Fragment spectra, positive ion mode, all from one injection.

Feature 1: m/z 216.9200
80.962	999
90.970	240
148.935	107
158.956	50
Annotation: Likely inorganic or metal-containing ion. It comes off at 1.8 min.

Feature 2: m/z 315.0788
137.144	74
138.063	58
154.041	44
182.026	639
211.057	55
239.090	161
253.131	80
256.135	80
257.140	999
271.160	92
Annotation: Ion formula probably C10H16N2NaO8+. This scan alone may not settle the call. Much of the strong signal is not assigned to this ion. It comes off at 1.9 min.

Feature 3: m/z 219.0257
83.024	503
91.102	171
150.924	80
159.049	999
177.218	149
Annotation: Likely inorganic or metal-containing ion. This scan alone may not settle the call. It comes off at 1.8 min.

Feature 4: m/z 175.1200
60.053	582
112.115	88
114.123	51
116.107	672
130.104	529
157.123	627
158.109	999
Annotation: Ion formula probably C6H15N4O2+. Much of the strong signal is not assigned to this ion. It comes off at 1.8 min.

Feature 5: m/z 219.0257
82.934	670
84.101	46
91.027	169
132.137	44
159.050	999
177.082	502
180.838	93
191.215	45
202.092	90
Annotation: Likely inorganic or metal-containing ion. This scan alone may not settle the call. It comes off at 1.9 min.

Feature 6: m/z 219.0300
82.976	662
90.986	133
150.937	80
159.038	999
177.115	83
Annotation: Likely inorganic or metal-containing ion. This scan alone may not settle the call. It comes off at 1.8 min.

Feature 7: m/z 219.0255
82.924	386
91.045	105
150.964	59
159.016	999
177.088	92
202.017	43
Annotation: Likely inorganic or metal-containing ion. This scan alone may not settle the call. It comes off at 1.8 min.

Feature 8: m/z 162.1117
60.043	999 C2H6NO+ (loss of C5H10O2)
85.035	60
102.108	280
103.064	926
Annotation: Ion formula probably C7H16NO3+. This scan alone may not settle the call. It comes off at 1.9 min.

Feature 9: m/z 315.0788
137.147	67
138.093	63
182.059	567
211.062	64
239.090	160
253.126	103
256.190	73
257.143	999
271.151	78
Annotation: Ion formula probably C10H16N2NaO8+. This scan alone may not settle the call. Much of the strong signal is not assigned to this ion. It comes off at 1.9 min.

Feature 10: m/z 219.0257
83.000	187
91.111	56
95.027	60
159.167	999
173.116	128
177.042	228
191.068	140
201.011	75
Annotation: Likely inorganic or metal-containing ion. This scan alone may not settle the call. It comes off at 1.9 min.

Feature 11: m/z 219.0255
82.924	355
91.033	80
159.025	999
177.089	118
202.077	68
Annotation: Likely inorganic or metal-containing ion. This scan alone may not settle the call. It comes off at 1.8 min.

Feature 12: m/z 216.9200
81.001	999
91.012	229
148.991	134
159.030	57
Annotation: Likely inorganic or metal-containing ion. This scan alone may not settle the call. It comes off at 1.8 min.

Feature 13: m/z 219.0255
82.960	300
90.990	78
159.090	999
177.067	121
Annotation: Likely inorganic or metal-containing ion. This scan alone may not settle the call. It comes off at 1.8 min.

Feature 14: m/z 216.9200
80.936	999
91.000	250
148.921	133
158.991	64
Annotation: Likely inorganic or metal-containing ion. This scan alone may not settle the call. It comes off at 1.7 min.

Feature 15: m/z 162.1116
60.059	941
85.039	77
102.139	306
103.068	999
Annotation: Ion formula probably C7H16NO3+. This scan alone may not settle the call. Much of the strong signal is not assigned to this ion. It comes off at 1.9 min.

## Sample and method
Species: Homo sapiens
Instrument: LTQ Orbitrap Velos (Thermo Scientific)
Run details: material: maternal plasma
Project: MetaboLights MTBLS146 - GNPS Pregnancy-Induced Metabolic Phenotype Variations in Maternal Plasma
Tags: Homo sapiens
MassIVE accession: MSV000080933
